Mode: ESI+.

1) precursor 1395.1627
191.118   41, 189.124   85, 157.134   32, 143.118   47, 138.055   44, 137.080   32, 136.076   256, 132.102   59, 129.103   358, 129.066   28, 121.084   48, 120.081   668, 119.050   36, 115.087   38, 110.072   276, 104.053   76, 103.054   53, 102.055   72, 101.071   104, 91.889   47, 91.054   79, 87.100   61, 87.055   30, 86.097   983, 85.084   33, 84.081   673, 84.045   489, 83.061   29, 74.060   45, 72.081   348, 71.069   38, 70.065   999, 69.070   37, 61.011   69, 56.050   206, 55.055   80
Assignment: By mass alone: 136.076 C8H10NO+, 132.102 C6H14NO2+, 129.103 C6H13N2O+, 120.081 C8H10N+, 110.072 C5H8N3+, 103.054 C8H7+, 102.055 C4H8NO2+, 101.071 C4H9N2O+, 91.054 C7H7+, 86.097 C5H12N+, 84.081 C5H10N+, 84.045 C4H6NO+, 72.081 C4H10N+, 70.065 C4H8N+, 56.050 C3H6N+, 55.055 C4H7+. Formula: undetermined. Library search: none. RT 4.0 min.

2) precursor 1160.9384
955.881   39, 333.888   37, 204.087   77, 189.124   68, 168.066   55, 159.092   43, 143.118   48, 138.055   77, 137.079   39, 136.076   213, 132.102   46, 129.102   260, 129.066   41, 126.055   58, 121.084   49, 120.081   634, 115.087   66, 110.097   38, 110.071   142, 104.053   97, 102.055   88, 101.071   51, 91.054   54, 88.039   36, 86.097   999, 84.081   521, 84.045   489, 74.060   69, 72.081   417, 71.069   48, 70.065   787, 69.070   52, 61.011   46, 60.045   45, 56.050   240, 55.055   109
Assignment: By mass alone: 168.066 C8H10NO3+, 138.055 C7H8NO2+, 136.076 C8H10NO+, 129.102 C6H13N2O+, 126.055 C6H8NO2+, 120.081 C8H10N+, 115.087 C5H11N2O+, 110.071 C5H8N3+, 102.055 C4H8NO2+, 101.071 C4H9N2O+, 91.054 C7H7+, 86.097 C5H12N+, 84.081 C5H10N+, 84.045 C4H6NO+, 74.060 C3H8NO+, 72.081 C4H10N+, 70.065 C4H8N+, 69.070 C5H9+, 56.050 C3H6N+, 55.055 C4H7+. Formula: undetermined. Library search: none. RT 4.0 min.

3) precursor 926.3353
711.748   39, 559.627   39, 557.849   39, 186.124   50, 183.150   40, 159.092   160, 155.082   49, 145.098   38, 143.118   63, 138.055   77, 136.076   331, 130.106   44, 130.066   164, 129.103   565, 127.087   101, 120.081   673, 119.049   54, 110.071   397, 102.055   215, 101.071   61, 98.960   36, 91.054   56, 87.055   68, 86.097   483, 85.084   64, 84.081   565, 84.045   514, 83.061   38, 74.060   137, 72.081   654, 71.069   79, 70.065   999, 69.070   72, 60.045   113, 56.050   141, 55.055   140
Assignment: By mass alone: 159.092 C10H11N2+, 143.118 C7H15N2O+, 138.055 C7H8NO2+, 136.076 C8H10NO+, 130.066 C9H8N+, 129.103 C6H13N2O+, 127.087 C6H11N2O+, 120.081 C8H10N+, 110.071 C5H8N3+, 102.055 C4H8NO2+, 101.071 C4H9N2O+, 91.054 C7H7+, 87.055 C3H7N2O+, 86.097 C5H12N+, 84.081 C5H10N+, 84.045 C4H6NO+, 74.060 C3H8NO+, 72.081 C4H10N+, 70.065 C4H8N+, 69.070 C5H9+, 60.045 C2H6NO+, 56.050 C3H6N+, 55.055 C4H7+. Formula: undetermined. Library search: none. RT 4.1 min.

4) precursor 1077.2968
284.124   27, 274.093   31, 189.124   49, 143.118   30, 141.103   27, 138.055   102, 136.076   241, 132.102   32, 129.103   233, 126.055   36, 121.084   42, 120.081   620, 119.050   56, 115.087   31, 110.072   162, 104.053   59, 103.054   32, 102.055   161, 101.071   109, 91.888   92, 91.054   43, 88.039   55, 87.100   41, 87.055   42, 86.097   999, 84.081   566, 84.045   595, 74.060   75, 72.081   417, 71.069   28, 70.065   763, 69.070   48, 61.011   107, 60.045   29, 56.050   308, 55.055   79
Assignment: By mass alone: 138.055 C7H8NO2+, 136.076 C8H10NO+, 129.103 C6H13N2O+, 120.081 C8H10N+, 110.072 C5H8N3+, 102.055 C4H8NO2+, 101.071 C4H9N2O+, 88.039 C3H6NO2+, 86.097 C5H12N+, 84.081 C5H10N+, 84.045 C4H6NO+, 74.060 C3H8NO+, 72.081 C4H10N+, 70.065 C4H8N+, 56.050 C3H6N+, 55.055 C4H7+. Formula: undetermined. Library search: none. RT 4.1 min.

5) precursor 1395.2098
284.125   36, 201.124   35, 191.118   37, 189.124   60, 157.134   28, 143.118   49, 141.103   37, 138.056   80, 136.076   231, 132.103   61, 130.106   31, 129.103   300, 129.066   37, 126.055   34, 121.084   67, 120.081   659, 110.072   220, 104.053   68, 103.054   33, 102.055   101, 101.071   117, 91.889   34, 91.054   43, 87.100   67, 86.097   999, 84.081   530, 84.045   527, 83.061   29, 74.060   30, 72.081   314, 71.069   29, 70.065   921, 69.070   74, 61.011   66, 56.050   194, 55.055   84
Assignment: By mass alone: 138.056 C7H8NO2+, 136.076 C8H10NO+, 132.103 C6H14NO2+, 129.103 C6H13N2O+, 120.081 C8H10N+, 110.072 C5H8N3+, 102.055 C4H8NO2+, 101.071 C4H9N2O+, 86.097 C5H12N+, 84.081 C5H10N+, 84.045 C4H6NO+, 72.081 C4H10N+, 70.065 C4H8N+, 69.070 C5H9+, 56.050 C3H6N+, 55.055 C4H7+. Formula: undetermined. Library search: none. RT 4.2 min.

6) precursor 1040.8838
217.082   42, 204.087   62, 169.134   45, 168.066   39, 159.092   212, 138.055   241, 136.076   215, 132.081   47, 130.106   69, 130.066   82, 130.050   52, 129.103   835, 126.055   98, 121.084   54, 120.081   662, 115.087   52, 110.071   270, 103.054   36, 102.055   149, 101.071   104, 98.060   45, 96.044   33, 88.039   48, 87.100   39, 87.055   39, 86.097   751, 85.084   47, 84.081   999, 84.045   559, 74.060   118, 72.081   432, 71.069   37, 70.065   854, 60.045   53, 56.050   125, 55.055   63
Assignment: By mass alone: 159.092 C10H11N2+, 138.055 C7H8NO2+, 136.076 C8H10NO+, 130.066 C9H8N+, 130.050 C5H8NO3+, 129.103 C6H13N2O+, 126.055 C6H8NO2+, 120.081 C8H10N+, 115.087 C5H11N2O+, 110.071 C5H8N3+, 102.055 C4H8NO2+, 101.071 C4H9N2O+, 86.097 C5H12N+, 84.081 C5H10N+, 84.045 C4H6NO+, 74.060 C3H8NO+, 72.081 C4H10N+, 70.065 C4H8N+, 60.045 C2H6NO+, 56.050 C3H6N+, 55.055 C4H7+. Formula: undetermined. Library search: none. RT 4.3 min.

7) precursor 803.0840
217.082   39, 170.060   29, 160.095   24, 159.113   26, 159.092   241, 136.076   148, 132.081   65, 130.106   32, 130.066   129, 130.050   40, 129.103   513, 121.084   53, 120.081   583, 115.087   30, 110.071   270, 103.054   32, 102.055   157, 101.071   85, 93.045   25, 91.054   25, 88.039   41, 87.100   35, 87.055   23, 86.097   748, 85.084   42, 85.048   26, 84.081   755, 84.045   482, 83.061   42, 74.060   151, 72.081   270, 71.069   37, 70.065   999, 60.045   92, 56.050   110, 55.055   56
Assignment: By mass alone: 159.092 C10H11N2+, 136.076 C8H10NO+, 132.081 C9H10N+, 130.066 C9H8N+, 129.103 C6H13N2O+, 120.081 C8H10N+, 110.071 C5H8N3+, 102.055 C4H8NO2+, 101.071 C4H9N2O+, 86.097 C5H12N+, 84.081 C5H10N+, 84.045 C4H6NO+, 74.060 C3H8NO+, 72.081 C4H10N+, 70.065 C4H8N+, 60.045 C2H6NO+, 56.050 C3H6N+, 55.055 C4H7+. Formula: undetermined. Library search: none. RT 4.3 min.

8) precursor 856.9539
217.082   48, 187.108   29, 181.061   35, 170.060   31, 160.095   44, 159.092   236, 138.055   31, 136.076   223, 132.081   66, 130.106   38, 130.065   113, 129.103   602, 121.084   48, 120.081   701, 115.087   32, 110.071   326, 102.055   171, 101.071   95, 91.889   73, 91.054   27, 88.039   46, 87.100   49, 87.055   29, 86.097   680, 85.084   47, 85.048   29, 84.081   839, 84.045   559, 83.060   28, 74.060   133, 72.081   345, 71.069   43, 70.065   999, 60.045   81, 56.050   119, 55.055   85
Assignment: By mass alone: 159.092 C10H11N2+, 136.076 C8H10NO+, 132.081 C9H10N+, 130.065 C9H8N+, 129.103 C6H13N2O+, 120.081 C8H10N+, 110.071 C5H8N3+, 102.055 C4H8NO2+, 101.071 C4H9N2O+, 86.097 C5H12N+, 84.081 C5H10N+, 84.045 C4H6NO+, 74.060 C3H8NO+, 72.081 C4H10N+, 70.065 C4H8N+, 60.045 C2H6NO+, 56.050 C3H6N+, 55.055 C4H7+. Formula: undetermined. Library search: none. RT 4.3 min.

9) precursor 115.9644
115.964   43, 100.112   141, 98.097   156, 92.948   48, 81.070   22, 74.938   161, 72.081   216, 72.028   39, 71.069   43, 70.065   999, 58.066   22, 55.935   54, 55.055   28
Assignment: Formula: undetermined. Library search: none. RT 4.4 min.

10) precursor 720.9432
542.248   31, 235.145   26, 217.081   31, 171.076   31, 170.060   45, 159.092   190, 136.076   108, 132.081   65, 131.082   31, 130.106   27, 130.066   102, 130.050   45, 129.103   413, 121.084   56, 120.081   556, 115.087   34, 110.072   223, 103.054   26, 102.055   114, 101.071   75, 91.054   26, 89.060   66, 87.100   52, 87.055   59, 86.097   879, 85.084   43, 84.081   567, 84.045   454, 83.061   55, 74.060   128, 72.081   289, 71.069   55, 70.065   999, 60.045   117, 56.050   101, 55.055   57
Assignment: By mass alone: 159.092 C10H11N2+, 136.076 C8H10NO+, 132.081 C9H10N+, 130.066 C9H8N+, 129.103 C6H13N2O+, 120.081 C8H10N+, 110.072 C5H8N3+, 102.055 C4H8NO2+, 101.071 C4H9N2O+, 89.060 C4H9O2+, 87.055 C3H7N2O+, 86.097 C5H12N+, 84.081 C5H10N+, 84.045 C4H6NO+, 83.061 C4H7N2+, 74.060 C3H8NO+, 72.081 C4H10N+, 70.065 C4H8N+, 60.045 C2H6NO+, 56.050 C3H6N+, 55.055 C4H7+. Formula: undetermined. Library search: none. RT 4.4 min.

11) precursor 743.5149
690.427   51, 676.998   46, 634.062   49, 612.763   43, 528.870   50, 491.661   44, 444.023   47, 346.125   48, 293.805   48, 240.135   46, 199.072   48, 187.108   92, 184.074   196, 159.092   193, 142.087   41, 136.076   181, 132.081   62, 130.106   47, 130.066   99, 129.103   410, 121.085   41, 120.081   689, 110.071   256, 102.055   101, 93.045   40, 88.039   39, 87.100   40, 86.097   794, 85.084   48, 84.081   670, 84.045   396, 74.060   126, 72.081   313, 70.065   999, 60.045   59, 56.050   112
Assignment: By mass alone: 159.092 C10H11N2+, 136.076 C8H10NO+, 132.081 C9H10N+, 130.066 C9H8N+, 129.103 C6H13N2O+, 120.081 C8H10N+, 110.071 C5H8N3+, 102.055 C4H8NO2+, 86.097 C5H12N+, 84.081 C5H10N+, 84.045 C4H6NO+, 74.060 C3H8NO+, 72.081 C4H10N+, 70.065 C4H8N+, 60.045 C2H6NO+, 56.050 C3H6N+. Formula: undetermined. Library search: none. RT 4.5 min.

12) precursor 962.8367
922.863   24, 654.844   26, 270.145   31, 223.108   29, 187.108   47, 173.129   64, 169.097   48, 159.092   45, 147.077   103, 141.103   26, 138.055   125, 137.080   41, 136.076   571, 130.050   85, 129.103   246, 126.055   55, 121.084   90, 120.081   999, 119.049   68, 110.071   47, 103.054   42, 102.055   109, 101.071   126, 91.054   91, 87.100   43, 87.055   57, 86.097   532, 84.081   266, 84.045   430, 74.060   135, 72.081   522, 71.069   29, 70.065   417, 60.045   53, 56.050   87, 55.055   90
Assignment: By mass alone: 173.129 C8H17N2O2+, 147.077 C5H11N2O3+, 138.055 C7H8NO2+, 136.076 C8H10NO+, 130.050 C5H8NO3+, 129.103 C6H13N2O+, 126.055 C6H8NO2+, 120.081 C8H10N+, 102.055 C4H8NO2+, 101.071 C4H9N2O+, 91.054 C7H7+, 87.055 C3H7N2O+, 86.097 C5H12N+, 84.081 C5H10N+, 84.045 C4H6NO+, 74.060 C3H8NO+, 72.081 C4H10N+, 70.065 C4H8N+, 60.045 C2H6NO+, 56.050 C3H6N+, 55.055 C4H7+. Formula: undetermined. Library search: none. RT 4.5 min.

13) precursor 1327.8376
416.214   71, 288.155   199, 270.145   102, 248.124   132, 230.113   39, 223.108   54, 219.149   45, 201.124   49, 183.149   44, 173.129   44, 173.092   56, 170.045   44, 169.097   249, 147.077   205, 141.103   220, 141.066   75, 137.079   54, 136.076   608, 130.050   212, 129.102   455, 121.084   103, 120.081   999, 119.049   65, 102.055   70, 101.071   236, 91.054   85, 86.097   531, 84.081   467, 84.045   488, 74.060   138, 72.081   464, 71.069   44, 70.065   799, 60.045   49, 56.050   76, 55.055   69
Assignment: By mass alone: 173.092 C7H13N2O3+, 169.097 C8H13N2O2+, 147.077 C5H11N2O3+, 141.103 C7H13N2O+, 141.066 C6H9N2O2+, 136.076 C8H10NO+, 130.050 C5H8NO3+, 129.102 C6H13N2O+, 120.081 C8H10N+, 102.055 C4H8NO2+, 101.071 C4H9N2O+, 91.054 C7H7+, 86.097 C5H12N+, 84.081 C5H10N+, 84.045 C4H6NO+, 74.060 C3H8NO+, 72.081 C4H10N+, 70.065 C4H8N+, 56.050 C3H6N+, 55.055 C4H7+. Formula: undetermined. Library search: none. RT 4.5 min.

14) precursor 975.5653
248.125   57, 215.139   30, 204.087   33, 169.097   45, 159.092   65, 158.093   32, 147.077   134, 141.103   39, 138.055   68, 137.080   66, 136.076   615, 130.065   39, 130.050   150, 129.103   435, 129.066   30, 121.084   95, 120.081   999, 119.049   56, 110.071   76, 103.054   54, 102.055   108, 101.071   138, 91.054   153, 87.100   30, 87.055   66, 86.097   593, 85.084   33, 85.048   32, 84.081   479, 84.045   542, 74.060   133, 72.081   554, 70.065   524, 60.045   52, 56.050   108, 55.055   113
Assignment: By mass alone: 159.092 C10H11N2+, 147.077 C5H11N2O3+, 138.055 C7H8NO2+, 136.076 C8H10NO+, 130.050 C5H8NO3+, 129.103 C6H13N2O+, 120.081 C8H10N+, 110.071 C5H8N3+, 103.054 C8H7+, 102.055 C4H8NO2+, 101.071 C4H9N2O+, 91.054 C7H7+, 87.055 C3H7N2O+, 86.097 C5H12N+, 84.081 C5H10N+, 84.045 C4H6NO+, 74.060 C3H8NO+, 72.081 C4H10N+, 70.065 C4H8N+, 60.045 C2H6NO+, 56.050 C3H6N+, 55.055 C4H7+. Formula: undetermined. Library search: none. RT 4.6 min.

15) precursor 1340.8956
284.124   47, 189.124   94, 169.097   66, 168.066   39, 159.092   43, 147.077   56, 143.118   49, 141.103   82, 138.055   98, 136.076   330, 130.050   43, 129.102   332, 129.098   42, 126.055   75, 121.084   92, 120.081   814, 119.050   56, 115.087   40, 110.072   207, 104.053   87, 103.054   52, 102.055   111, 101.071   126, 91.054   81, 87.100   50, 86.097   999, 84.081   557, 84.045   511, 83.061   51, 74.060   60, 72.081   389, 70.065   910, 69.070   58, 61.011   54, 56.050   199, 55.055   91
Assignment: By mass alone: 169.097 C8H13N2O2+, 147.077 C5H11N2O3+, 141.103 C7H13N2O+, 138.055 C7H8NO2+, 136.076 C8H10NO+, 129.102 C6H13N2O+, 126.055 C6H8NO2+, 120.081 C8H10N+, 110.072 C5H8N3+, 103.054 C8H7+, 102.055 C4H8NO2+, 101.071 C4H9N2O+, 91.054 C7H7+, 86.097 C5H12N+, 84.081 C5H10N+, 84.045 C4H6NO+, 83.061 C4H7N2+, 74.060 C3H8NO+, 72.081 C4H10N+, 70.065 C4H8N+, 69.070 C5H9+, 56.050 C3H6N+, 55.055 C4H7+. Formula: undetermined. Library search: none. RT 4.6 min.

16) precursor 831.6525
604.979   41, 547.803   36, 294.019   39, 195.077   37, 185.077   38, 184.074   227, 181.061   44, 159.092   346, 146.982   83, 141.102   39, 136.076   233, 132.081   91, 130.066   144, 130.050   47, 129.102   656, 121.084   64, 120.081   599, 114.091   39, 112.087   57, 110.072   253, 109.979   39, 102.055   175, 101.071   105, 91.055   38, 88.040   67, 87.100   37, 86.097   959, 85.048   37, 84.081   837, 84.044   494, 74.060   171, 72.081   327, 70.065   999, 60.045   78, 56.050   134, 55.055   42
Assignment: By mass alone: 159.092 C10H11N2+, 136.076 C8H10NO+, 132.081 C9H10N+, 130.066 C9H8N+, 129.102 C6H13N2O+, 120.081 C8H10N+, 112.087 C5H10N3+, 110.072 C5H8N3+, 102.055 C4H8NO2+, 101.071 C4H9N2O+, 88.040 C3H6NO2+, 86.097 C5H12N+, 84.081 C5H10N+, 84.044 C4H6NO+, 74.060 C3H8NO+, 72.081 C4H10N+, 70.065 C4H8N+, 60.045 C2H6NO+, 56.050 C3H6N+. Formula: undetermined. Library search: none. RT 4.8 min.

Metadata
Sample origin: Homo sapiens
Mass spectrometer: Q Exactive
Study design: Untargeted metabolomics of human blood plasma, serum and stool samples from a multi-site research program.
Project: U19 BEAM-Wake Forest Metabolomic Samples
Keywords: Serum, Plasma, Fecal
